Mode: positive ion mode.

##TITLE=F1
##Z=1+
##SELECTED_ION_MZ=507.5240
- 55.054 = 91.3 "C4H7+"
- 56.058 = 23.2
- 57.070 = 100.0 "C4H9+"
- 69.068 = 32.2
- 71.085 = 18.0 "C5H11+"
- 81.068 = 4.1
- 83.086 = 11.0 "C6H11+"
- 91.056 = 6.3
- 93.070 = 7.3 "C7H9+"
- 111.071 = 12.8
- 188.145 = 4.5
- 273.238 = 17.5
- 299.257 = 8.4
- 312.265 = 11.3
ID: Likely formula C33H66N2O ([M+H]+, ion C33H67N2O+). A better scan would help confirm this. It comes off at 1408 s.
Structure candidates for C33H66N2O [M+H]+, most likely first: CCCCCCCCC=CCCCCCCCCNC(=O)NCCCCCCCCCCCCCC (in silico) 18% | none of these 82%

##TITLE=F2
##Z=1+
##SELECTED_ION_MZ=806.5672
- 67.055 = 3.0
- 70.065 = 3.3
- 81.069 = 5.6
- 86.096 = 37.3 "C5H12N+"
- 87.099 = 5.8
- 109.099 = 3.0
- 146.981 = 100.0 "C2H5NaO4P+"
- 148.985 = 3.6
- 265.253 = 3.3
- 465.238 = 3.2
- 504.342 = 3.2
- 601.516 = 10.5 "C37H70NaO4+"
- 602.518 = 5.8
- 623.499 = 31.9
- 624.502 = 19.9
- 625.503 = 4.3
- 747.491 = 9.9 "C41H73NaO8P+ loss of C3H9N"
- 748.496 = 4.9
- 806.567 = 3.3 "C44H82NNaO8P+ precursor"
ID: Likely formula C44H82NO8P ([M+Na]+, ion C44H82NNaO8P+). Likely class: Glycerophospholipids. It comes off at 1403 s.

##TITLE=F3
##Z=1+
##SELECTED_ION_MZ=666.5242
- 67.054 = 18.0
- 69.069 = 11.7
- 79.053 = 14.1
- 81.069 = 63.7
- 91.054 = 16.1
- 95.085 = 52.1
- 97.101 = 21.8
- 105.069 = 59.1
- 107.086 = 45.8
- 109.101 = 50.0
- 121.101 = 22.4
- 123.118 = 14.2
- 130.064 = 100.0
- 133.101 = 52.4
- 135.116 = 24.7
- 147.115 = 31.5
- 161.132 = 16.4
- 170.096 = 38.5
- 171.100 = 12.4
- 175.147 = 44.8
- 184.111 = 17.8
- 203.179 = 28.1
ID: Fragments with one fitting formula: 170.096 C12H12N+, 135.116 C10H15+, 121.101 C9H13+, 109.101 C8H13+, 107.086 C8H11+, 97.101 C7H13+, 95.085 C7H11+, 91.054 C7H7+, 69.069 C5H9+, 67.054 C5H7+. Often a marker: 91.054 (benzyl or tropylium); isomers are possible. It comes off at 1407 s.

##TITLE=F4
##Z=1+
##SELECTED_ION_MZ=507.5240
- 69.069 = 3.6 "C5H9+"
- 71.086 = 2.2 "C5H11+"
- 81.069 = 1.3 "C6H9+"
- 83.085 = 5.7 "C6H11+"
- 214.252 = 20.1 "C14H32N+"
- 215.257 = 2.0
- 268.301 = 26.9 "C18H38N+"
- 269.300 = 3.3
- 507.524 = 100.0 "C33H67N2O+ precursor"
ID: Composition C33H67N2O+; not identified further. A better scan would help confirm this. It comes off at 1407 s.

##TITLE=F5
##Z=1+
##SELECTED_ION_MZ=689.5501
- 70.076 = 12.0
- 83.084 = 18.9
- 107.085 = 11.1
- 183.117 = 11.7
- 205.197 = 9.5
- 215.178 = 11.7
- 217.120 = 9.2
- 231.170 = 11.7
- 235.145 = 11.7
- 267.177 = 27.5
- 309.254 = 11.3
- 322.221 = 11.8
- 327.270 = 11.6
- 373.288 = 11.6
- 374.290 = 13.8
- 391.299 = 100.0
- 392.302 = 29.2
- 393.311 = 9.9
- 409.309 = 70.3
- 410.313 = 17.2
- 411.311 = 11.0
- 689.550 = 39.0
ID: Ranked ion formulas (unconfirmed): C38H77N2O6S+ 0.24. It comes off at 1402 s.

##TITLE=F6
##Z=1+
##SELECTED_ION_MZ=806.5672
- 56.049 = 2.0 "C3H6N+"
- 83.085 = 1.4 "C6H11+"
- 86.096 = 10.9 "C5H12N+"
- 93.069 = 2.0 "C7H9+"
- 97.100 = 1.8
- 138.131 = 0.9
- 146.981 = 5.4 "C2H5NaO4P+"
- 165.163 = 1.8 "C12H21+"
- 252.176 = 1.7
- 311.296 = 0.9
- 452.363 = 1.4
- 465.235 = 1.1
- 601.514 = 0.8
- 602.519 = 1.4
- 623.502 = 9.3
- 624.503 = 3.1
- 625.508 = 1.1
- 747.492 = 17.6 "C41H73NaO8P+ loss of C3H9N"
- 748.493 = 6.6
- 749.499 = 4.2
- 750.509 = 1.3
- 806.565 = 100.0 "C44H82NNaO8P+ precursor"
ID: Best ion formula, uncertain: C44H82NNaO8P+. It comes off at 1408 s.

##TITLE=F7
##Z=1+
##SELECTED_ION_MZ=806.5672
- 55.054 = 10.5 "C4H7+"
- 57.071 = 8.7 "C4H9+"
- 67.054 = 22.2 "C5H7+"
- 69.069 = 11.3 "C5H9+"
- 77.037 = 8.9
- 81.069 = 27.1 "C6H9+"
- 83.084 = 15.6
- 84.088 = 4.6
- 85.065 = 6.1 "C5H9O+"
- 86.096 = 59.9 "C5H12N+"
- 87.099 = 8.1
- 93.070 = 5.9 "C7H9+"
- 95.085 = 23.6 "C7H11+"
- 96.089 = 6.1
- 100.112 = 5.6 "C6H14N+"
- 109.101 = 6.4 "C8H13+"
- 121.100 = 11.9 "C9H13+"
- 146.981 = 100.0
- 147.987 = 6.8
- 149.134 = 5.2
- 163.015 = 7.7
- 623.504 = 5.2 "C41H67O4+"
ID: Best ion formula, uncertain: C44H82NNaO8P+. Likely class: Glycerophospholipids. It comes off at 1400 s.

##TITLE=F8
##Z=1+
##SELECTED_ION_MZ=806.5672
- 69.070 = 3.0
- 86.096 = 23.2 "C5H12N+"
- 95.084 = 3.3
- 109.099 = 3.9
- 111.079 = 3.6
- 146.981 = 100.0 "C2H5NaO4P+"
- 147.984 = 4.1
- 601.516 = 17.2 "C37H70NaO4+"
- 603.523 = 4.6
- 623.501 = 28.1
- 624.502 = 21.6
- 625.509 = 5.9
- 747.489 = 8.9
- 748.498 = 7.2
ID: Best ion formula, uncertain: C44H82NNaO8P+. Likely class: Glycerophospholipids. It comes off at 1400 s.

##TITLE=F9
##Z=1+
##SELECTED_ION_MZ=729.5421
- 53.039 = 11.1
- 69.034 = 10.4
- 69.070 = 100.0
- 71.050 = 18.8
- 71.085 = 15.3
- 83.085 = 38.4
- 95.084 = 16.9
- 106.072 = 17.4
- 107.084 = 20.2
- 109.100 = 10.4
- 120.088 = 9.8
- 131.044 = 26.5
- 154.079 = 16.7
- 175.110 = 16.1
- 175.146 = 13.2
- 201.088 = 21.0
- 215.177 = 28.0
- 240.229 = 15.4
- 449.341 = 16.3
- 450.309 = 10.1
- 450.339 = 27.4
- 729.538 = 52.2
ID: Fragments with one fitting formula: 83.085 C6H11+, 69.070 C5H9+, 69.034 C4H5O+, 53.039 C4H5+. It comes off at 1400 s.

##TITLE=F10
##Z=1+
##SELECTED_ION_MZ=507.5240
- 55.054 = 52.8 "C4H7+"
- 57.070 = 100.0 "C4H9+"
- 68.057 = 7.4
- 69.069 = 39.0 "C5H9+"
- 70.073 = 8.6
- 71.085 = 31.0 "C5H11+"
- 71.932 = 3.6
- 83.086 = 24.7 "C6H11+"
- 85.101 = 28.3 "C6H13+"
- 86.103 = 8.7
- 97.100 = 9.1
- 112.122 = 12.2
- 149.133 = 3.9
- 214.251 = 51.0
- 239.087 = 7.0
- 268.303 = 16.7
- 269.307 = 7.1
ID: Composition C33H67N2O+; not identified further. A better scan would help confirm this. It comes off at 1406 s.

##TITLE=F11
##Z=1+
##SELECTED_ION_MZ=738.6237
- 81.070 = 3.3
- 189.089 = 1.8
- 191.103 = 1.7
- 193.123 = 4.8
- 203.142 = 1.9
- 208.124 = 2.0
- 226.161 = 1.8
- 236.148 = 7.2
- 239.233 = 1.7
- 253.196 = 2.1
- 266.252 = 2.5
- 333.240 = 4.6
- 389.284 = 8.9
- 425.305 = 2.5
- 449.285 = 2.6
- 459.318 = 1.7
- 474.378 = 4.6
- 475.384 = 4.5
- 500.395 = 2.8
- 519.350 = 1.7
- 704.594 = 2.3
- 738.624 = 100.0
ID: Best ion formula, uncertain: C44H84NO7+. It comes off at 1405 s.

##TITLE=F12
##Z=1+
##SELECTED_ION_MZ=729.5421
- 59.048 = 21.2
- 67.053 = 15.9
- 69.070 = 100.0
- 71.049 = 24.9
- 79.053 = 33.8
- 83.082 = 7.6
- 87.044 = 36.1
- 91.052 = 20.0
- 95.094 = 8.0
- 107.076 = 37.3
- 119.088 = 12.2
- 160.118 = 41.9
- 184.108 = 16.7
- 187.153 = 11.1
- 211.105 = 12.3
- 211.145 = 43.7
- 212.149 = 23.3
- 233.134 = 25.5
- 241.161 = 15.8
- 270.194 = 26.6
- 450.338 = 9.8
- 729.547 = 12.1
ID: Fragments with one fitting formula: 87.044 C4H7O2+, 69.070 C5H9+. It comes off at 1402 s.

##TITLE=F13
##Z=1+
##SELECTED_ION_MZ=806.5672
- 57.068 = 1.5
- 67.056 = 2.1
- 81.069 = 0.8
- 86.096 = 3.2 "C5H12N+"
- 107.086 = 1.0 "C8H11+"
- 121.099 = 0.8
- 146.980 = 8.7
- 184.076 = 0.7 "C12H10NO+"
- 298.343 = 0.6
- 504.342 = 0.7 "C24H52NNaO6P+"
- 601.520 = 3.6 "C39H69O4+"
- 602.516 = 1.0
- 616.564 = 1.3 "C38H75NNaO3+"
- 623.498 = 5.8
- 624.505 = 5.7
- 739.421 = 1.1
- 747.492 = 16.4 "C41H73NaO8P+ loss of C3H9N"
- 748.495 = 5.7
- 749.501 = 1.5
- 763.519 = 0.8
- 804.860 = 0.7
- 806.568 = 100.0 "C44H82NNaO8P+ precursor"
ID: Best ion formula, uncertain: C44H82NNaO8P+. Likely class: Glycerophospholipids. It comes off at 1407 s.

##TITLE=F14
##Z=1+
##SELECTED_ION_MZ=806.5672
- 67.054 = 1.4 "C5H7+"
- 71.072 = 1.9
- 81.070 = 2.0 "C6H9+"
- 86.096 = 7.6 "C5H12N+"
- 135.117 = 0.5
- 146.981 = 9.8 "C2H5NaO4P+"
- 196.138 = 1.1
- 465.236 = 1.2 "C23H39NaO6P+"
- 547.395 = 0.8
- 601.518 = 1.8
- 602.519 = 1.1
- 621.813 = 0.7
- 623.500 = 5.1
- 624.501 = 3.3
- 684.964 = 0.5
- 747.490 = 15.7
- 748.453 = 0.9
- 748.495 = 8.4
- 749.501 = 3.2
- 806.567 = 100.0 "C44H82NNaO8P+ precursor"
ID: Best ion formula, uncertain: C44H82NNaO8P+. Likely class: Glycerophospholipids. It comes off at 1405 s.

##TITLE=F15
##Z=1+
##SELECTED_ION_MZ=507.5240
- 55.054 = 28.7 "C4H7+"
- 57.070 = 100.0 "C4H9+"
- 69.069 = 14.4 "C5H9+"
- 71.086 = 15.0 "C5H11+"
- 78.034 = 11.7 "C5H4N+"
- 83.086 = 28.4 "C6H11+"
- 85.100 = 21.5 "C6H13+"
- 97.100 = 17.8 "C7H13+"
- 109.099 = 6.6
- 111.117 = 4.2 "C8H15+"
- 164.116 = 6.5
- 200.089 = 9.0
- 214.251 = 43.0
- 215.255 = 6.1
- 268.298 = 27.0
ID: Composition C33H67N2O+; not identified further. A better scan would help confirm this. It comes off at 1408 s.

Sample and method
Source: Tolypocladium inflatum
Instrument: 6545 Q-TOF LC/MS
Preparation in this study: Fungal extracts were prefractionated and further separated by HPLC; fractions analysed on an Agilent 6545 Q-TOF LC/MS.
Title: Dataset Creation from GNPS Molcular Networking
Keywords: fungi, peptaibols, peptaibiotics, tolypocladamide
